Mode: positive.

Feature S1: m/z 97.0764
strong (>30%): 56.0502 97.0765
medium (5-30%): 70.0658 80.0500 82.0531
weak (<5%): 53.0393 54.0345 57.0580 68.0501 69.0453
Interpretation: Neutral losses: NH3 to 80.0500, HCN to 70.0658. Low-mass fragments fit 80.0500 C5H6N+, 70.0658 C4H8N+, 68.0501 C4H6N+, 56.0502 C3H6N+, 54.0345 C3H4N+. No confident formula. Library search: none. Retention 1212 s.

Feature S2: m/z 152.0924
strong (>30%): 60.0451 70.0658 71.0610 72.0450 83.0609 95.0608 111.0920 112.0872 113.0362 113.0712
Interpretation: Ion formula probably C6H10N5+. The call may need more than this one scan. Retention 1165 s.
Peak assignments: 70.0658: C4H8N+ (loss of C2H2N4) | 71.0610: C3H7N2+ (loss of C3H3N3) | 83.0609: C4H7N2+ (loss of C2H3N3) | 95.0608: C5H7N2+ (loss of CH3N3) | 112.0872: C5H10N3+ (loss of CN2)

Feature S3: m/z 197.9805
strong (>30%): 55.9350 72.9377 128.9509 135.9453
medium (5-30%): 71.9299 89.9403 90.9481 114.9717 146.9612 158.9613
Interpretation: Reads as inorganic or metal-containing ion. Retention 1332 s.

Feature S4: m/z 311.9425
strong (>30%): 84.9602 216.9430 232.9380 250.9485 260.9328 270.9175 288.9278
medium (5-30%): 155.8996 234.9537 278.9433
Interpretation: Reads as inorganic or metal-containing ion. Retention 1378 s.

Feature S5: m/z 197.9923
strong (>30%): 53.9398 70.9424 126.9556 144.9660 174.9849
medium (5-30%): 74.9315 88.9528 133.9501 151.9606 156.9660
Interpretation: Reads as inorganic or metal-containing ion. Retention 1364 s.

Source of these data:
Organism or sample type: Arabidopsis thaliana
Mass spectrometer: Q Exactive
Sample: material: leaves; treatment: wounding; genotype: wild type (Col); method: C18 reverse phase, positive ESI, Q Exactive; extract: methanol-water (1:1); setting: ambient light; time: 6 h after wounding
Project: Athaliana WT mutant 0-6h positive mode
